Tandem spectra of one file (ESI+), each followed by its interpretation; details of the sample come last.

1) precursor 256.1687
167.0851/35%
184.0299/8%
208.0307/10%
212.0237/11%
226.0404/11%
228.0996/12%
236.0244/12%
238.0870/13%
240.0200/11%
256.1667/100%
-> Small ions: 167.0851 C13H11+. Eluted at 347 s.

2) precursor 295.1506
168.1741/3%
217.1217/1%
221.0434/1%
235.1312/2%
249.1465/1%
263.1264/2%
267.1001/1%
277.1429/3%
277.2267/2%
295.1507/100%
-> Ion formula probably C14H24NaO5+. This scan alone may not settle the call. Eluted at 352 s.

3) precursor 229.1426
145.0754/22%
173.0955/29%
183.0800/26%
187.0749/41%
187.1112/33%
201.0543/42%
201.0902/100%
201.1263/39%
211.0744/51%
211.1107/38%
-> The ion is C12H21O4+. This scan alone may not settle the call. Eluted at 358 s.

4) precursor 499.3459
57.0340/30% C3H5O+
59.0496/44% C3H7O+
75.0435/67% C3H7O2+
99.0799/25% C6H11O+
113.0592/29% C6H9O2+
115.0748/92% C6H11O2+
117.0903/46% C6H13O2+
133.0854/100% C6H13O3+
173.1166/49% C9H17O3+
191.1267/23% C9H19O4+
-> Ion C24H51O10+, likely [M+H]+ of C24H50O10; structure open. Estimated probability 0.88. Eluted at 358 s.

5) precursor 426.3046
59.0466/9%
59.0496/46% C3H7O+
97.0642/15% C6H9O+
101.0591/38% C5H9O2+
103.0748/77% C5H11O2+
115.0748/100% C6H11O2+
117.0904/37% C6H13O2+
161.1168/32% C8H17O3+
175.1318/5% C9H19O3+
219.1584/10% C11H23O4+
-> Ion C20H44NO8+, likely [M+NH4]+ of C20H40O8; structure open. Estimated probability 0.75. Eluted at 360 s.

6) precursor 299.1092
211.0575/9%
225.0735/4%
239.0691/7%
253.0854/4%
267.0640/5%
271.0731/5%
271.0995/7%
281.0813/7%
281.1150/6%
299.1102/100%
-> Probably not a sample metabolite as such: calcium adduct ion, CaC12H23N2O2S+. Estimated probability 0.55. Eluted at 364 s.

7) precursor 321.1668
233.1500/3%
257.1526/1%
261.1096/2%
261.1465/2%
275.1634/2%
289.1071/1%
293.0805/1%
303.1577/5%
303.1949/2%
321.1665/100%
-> Ion formula probably C16H26NaO5+. This scan alone may not settle the call. Eluted at 376 s.

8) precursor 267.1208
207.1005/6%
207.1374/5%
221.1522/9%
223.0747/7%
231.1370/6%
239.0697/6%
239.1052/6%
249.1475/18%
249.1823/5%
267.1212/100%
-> Mass differences fit C2H4O2 to 207.1005. Eluted at 378 s.

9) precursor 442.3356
59.0468/19%
59.0499/48% C3H7O+
87.0436/9% C4H7O2+
99.0806/7% C6H11O+
115.0746/11% C6H11O2+
117.0904/100% C6H13O2+
131.0703/7% C6H11O3+
145.0860/7% C7H13O3+
175.1319/27% C9H19O3+
233.1725/8%
-> [M+NH4]+ of C21H44O8; probably PPG (7), CC(O)COC(C)COC(C)COC(C)COC(C)COC(C)COC(C)CO or a near isomer. Estimated probability 0.89. Eluted at 383 s.
Structure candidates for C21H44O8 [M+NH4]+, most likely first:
  PPG (7), CC(O)COC(C)COC(C)COC(C)COC(C)COC(C)COC(C)CO, p=49%
  CC(O)COCC(C)OCC(C)OCC(C)OCC(C)OCC(C)OCC(C)O, p=6%
  other, p=45%

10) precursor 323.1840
99.0433/4% C5H7O2+
259.1684/4% C17H23O2+ (loss of CH2O2 + H2O)
263.1260/6% C15H19O4+ (loss of C3H8O)
277.1412/4% C16H21O4+ (loss of C2H6O)
277.1778/4% C17H25O3+ (loss of CH2O2)
287.1635/4% C18H23O3+ (loss of 2 H2O)
291.1214/5%
295.0967/4%
305.1717/11%
323.1829/100% precursor
-> The ion is C18H27O5+. Estimated probability 0.98. Eluted at 383 s.

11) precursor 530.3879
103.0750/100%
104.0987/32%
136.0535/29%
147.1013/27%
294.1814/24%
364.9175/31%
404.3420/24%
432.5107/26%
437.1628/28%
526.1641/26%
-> The ion is C25H56NO10+. This scan alone may not settle the call. Eluted at 395 s.

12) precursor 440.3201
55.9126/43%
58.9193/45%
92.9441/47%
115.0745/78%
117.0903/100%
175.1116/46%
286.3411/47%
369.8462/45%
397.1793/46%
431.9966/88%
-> The ion is C21H46NO8+. This scan alone may not settle the call. Eluted at 399 s.

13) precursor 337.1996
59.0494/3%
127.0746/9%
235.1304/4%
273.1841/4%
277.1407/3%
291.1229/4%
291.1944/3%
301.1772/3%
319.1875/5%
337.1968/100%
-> Mass differences fit 2 H2O to 301.1772, CH2O2 to 291.1944, CH2O2 + H2O to 273.1841. Small ions: 127.0746 C7H11O2+. Eluted at 409 s.

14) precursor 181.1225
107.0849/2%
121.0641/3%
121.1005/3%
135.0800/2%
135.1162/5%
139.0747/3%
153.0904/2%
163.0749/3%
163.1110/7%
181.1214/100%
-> Mass differences fit H2O to 163.1110, C3H6 to 139.0747, CH2O2 to 135.1162, C2H4O2 to 121.1005. Small ions: 163.1110 C11H15O+, 153.0904 C9H13O2+, 139.0747 C8H11O2+, 135.1162 C10H15+, 135.0800 C9H11O+, 121.1005 C9H13+, 121.0641 C8H9O+, 107.0849 C8H11+. Eluted at 410 s.

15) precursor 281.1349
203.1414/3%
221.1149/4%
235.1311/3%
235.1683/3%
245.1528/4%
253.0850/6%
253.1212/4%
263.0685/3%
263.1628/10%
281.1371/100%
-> Mass differences fit C2H4O2 to 221.1149. Eluted at 412 s.

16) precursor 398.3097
59.0498/77% C3H7O+
87.0797/61% C5H11O+
89.0590/43% C4H9O2+
103.0746/100% C5H11O2+
117.0903/88% C6H13O2+
125.0954/42% C8H13O+
131.1064/38% C7H15O2+
145.1213/41% C8H17O2+
189.1117/60% C9H17O4+
190.1143/51%
-> Ion C19H44NO7+, likely [M+NH4]+ of C19H40O7; structure open. Class: Organooxygen compounds. This scan alone may not settle the call. Estimated probability 0.86. Eluted at 415 s.

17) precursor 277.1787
97.0644/3% C6H9O+
109.0644/7% C7H9O+
121.1009/6% C9H13+
123.0801/18% C8H11O+
167.1063/5% C10H15O2+
213.1634/14% C16H21+ (loss of CH2O2 + H2O)
231.1739/57% C16H23O+ (loss of CH2O2)
232.1772/5%
259.1688/4% C17H23O2+ (loss of H2O)
277.1791/100% precursor
-> Tentatively 13-Keto-8(14)-Podocarpen-18-oic acid, CC1(C(=O)O)CCCC2(C)C3CCC(=O)C=C3CCC12 (C17H24O3, [M+H]+). Estimated probability 0.60. Eluted at 417 s.
Structure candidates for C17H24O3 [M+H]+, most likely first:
  13-Keto-8(14)-Podocarpen-18-oic acid, CC1(C(=O)O)CCCC2(C)C3CCC(=O)C=C3CCC12, p=60%
  CC1(C(=O)O)CCC2C(CCC3=CC(=O)CCC32C)C1, p=4%
  CC(C)=C1CC(C)(C(=O)O)C23CCCC12CC(=O)CC3, p=3%
  other, p=33%

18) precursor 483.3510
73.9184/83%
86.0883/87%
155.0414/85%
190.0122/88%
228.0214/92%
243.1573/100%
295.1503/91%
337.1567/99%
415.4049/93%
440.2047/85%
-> Ion formula probably C24H51O9+. This scan alone may not settle the call. Eluted at 426 s.

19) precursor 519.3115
447.2908/17% C21H44NaO8+ (loss of C3H4O2)
448.2939/2%
519.3115/100% precursor
-> Ion C24H48NaO10+, likely [M+Na]+ of C24H48O10; structure open. Class: Carboxylic acids and derivatives. Estimated probability 0.85. Eluted at 433 s.
Structure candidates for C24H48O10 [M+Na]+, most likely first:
  CC(O)COC(C)COC(C)COC(C)COC(C)COC(C)COC(C)COCCC(=O)O, p=22%
  CC(O)COC(C)COC(C)COC(C)COC(C)COC(C)COC(C)COC(C)C(=O)O (in silico), p=4%
  CCCCCCCOCCOCCOCCOCCOCCOCCOCCOCCC(=O)O, p=3%
  CC(CO)OCC(C)OCC(C)OCC(C)OCC(C)OCC(C)OCC(C)OCCC(=O)O (in silico), p=3%
  other, p=68%

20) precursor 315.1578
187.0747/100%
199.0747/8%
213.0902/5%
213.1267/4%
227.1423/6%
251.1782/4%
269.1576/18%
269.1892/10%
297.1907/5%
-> Candidate ion formulas, none certain: C19H23O4+, score 0.75. Assuming C19H23O4+: fragments: 227.1423 C16H19O+, 213.0902 C14H13O2+, 199.0747 C13H11O2+, 187.0747 C12H11O2+. Eluted at 435 s.

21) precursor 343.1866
57.0704/19% C4H9+
83.0850/30% C6H11+
98.9835/44% H4O4P+
101.0954/39% C6H13O+
124.9991/23% C2H6O4P+
143.0098/100% C2H8O5P+
187.0358/13% C4H12O6P+
199.0721/33% C6H16O5P+
243.0982/59% C8H20O6P+
325.2100/11%
-> Tentatively bis(2-butoxyethyl) 2-hydroxyethyl phosphate, CCCCOCCOP(=O)(OCCO)OCCOCCCC or a related isomer (C14H31O7P, [M+H]+). Estimated probability 0.52. Eluted at 437 s.
Structure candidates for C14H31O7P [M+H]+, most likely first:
  bis(2-butoxyethyl) 2-hydroxyethyl phosphate, CCCCOCCOP(=O)(OCCO)OCCOCCCC, p=39%
  CCCCOCCOCCOP(=O)(O)OCCOCCCC (in silico), p=4%
  other, p=57%

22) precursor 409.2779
59.0488/3%
101.0591/100% C5H9O2+
-> Ion C20H41O8+, likely [M+H]+ of C20H40O8; structure open. Estimated probability 0.79. Eluted at 440 s.

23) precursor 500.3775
59.0467/19%
59.0497/59% C3H7O+
89.0592/18% C4H9O2+ from *COC(C)CO
99.0800/9% C6H11O+
115.0747/28% C6H11O2+
117.0904/100% C6H13O2+
133.0853/17% C6H13O3+
175.1319/29% C9H19O3+
233.1729/11% C12H25O4+
314.1282/9%
-> [M+NH4]+ of C24H50O9, probably PPG (8), CC(O)COC(C)COC(C)COC(C)COC(C)COC(C)COC(C)COC(C)CO. Class: Organooxygen compounds. Estimated probability 0.80. Eluted at 440 s.
Structure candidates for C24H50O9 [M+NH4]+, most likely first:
  PPG (8), CC(O)COC(C)COC(C)COC(C)COC(C)COC(C)COC(C)COC(C)CO, p=80%
  other, p=20%

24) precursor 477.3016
123.0796/1% C8H11O+
137.0586/1% C8H9O2+
151.0742/1% C9H11O2+
153.0905/1% C9H13O2+
167.0694/1% C9H11O3+
203.1060/1% C13H15O2+
221.1145/1%
249.1087/1%
261.1095/1%
477.3000/100% precursor
-> Ion C22H46NaO9+, likely [M+Na]+ of C22H46O9; structure open. Another ion of the same compound would help confirm this. Estimated probability 0.90. Eluted at 443 s.

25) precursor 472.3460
85.1004/38% C6H13+
88.0751/90%
89.0592/100% C4H9O2+
101.0594/60% C5H9O2+
133.0855/77% C6H13O3+
141.0906/29% C8H13O2+
159.1015/37% C8H15O3+
217.1428/25% C11H21O4+
382.2928/36% C22H40NO4+ (loss of H10O5)
400.3047/48% C22H42NO5+ (loss of H8O4)
-> The ion is C22H50NO9+. This scan alone may not settle the call. Estimated probability 0.97. Eluted at 444 s.

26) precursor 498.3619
57.0338/4% C3H5O+
59.0494/41% C3H7O+
97.0640/13% C6H9O+
99.0796/5% C6H11O+
115.0748/100% C6H11O2+
117.0904/64% C6H13O2+
175.1320/16% C9H19O3+
233.1735/4% C12H25O4+
-> Ion C24H52NO9+, likely [M+NH4]+ of C24H48O9; structure open. Class: Organooxygen compounds. Estimated probability 0.88. Eluted at 444 s.

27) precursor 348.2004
113.0591/100% C6H9O2+
-> Tentatively Tetraethylene glycol dimethacrylate, C=C(C)C(=O)OCCOCCOCCOCCOC(=O)C(=C)C (C16H26O7, [M+NH4]+). Estimated probability 0.67. Eluted at 457 s.
Structure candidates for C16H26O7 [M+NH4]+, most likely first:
  Tetraethylene glycol dimethacrylate, C=C(C)C(=O)OCCOCCOCCOCCOC(=O)C(=C)C, p=67%
  other, p=33%

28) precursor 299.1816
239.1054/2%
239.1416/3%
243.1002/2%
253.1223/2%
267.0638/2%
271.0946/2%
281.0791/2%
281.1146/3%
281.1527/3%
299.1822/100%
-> Unassigned. Eluted at 460 s.

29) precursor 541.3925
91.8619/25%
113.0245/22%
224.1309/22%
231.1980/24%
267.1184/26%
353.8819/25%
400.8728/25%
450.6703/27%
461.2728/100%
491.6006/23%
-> The ion is C27H57O10+. This scan alone may not settle the call. Eluted at 466 s.

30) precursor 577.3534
505.3324/28% C24H50NaO9+ (loss of C3H4O2)
506.3357/6%
577.3510/100% precursor
-> Tentatively CCCCCCCCOCCOCCOCCOCCOCCOCCOCCOCCOCCC(=O)O (C27H54O11, [M+Na]+). Estimated probability 0.51. Eluted at 468 s.
Structure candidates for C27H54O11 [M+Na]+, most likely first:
  CCCCCCCCOCCOCCOCCOCCOCCOCCOCCOCCOCCC(=O)O, p=51%
  other, p=49%

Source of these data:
Source given for the study: environmental samples
Mass spectrometer: LTQ Orbitrap Elite
Material: aerosol
Setting: coastal air
Latitude and longitude as deposited: 32.54 N, 117.12 W
Method: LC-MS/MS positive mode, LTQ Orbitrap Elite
Site: Border Field
Project: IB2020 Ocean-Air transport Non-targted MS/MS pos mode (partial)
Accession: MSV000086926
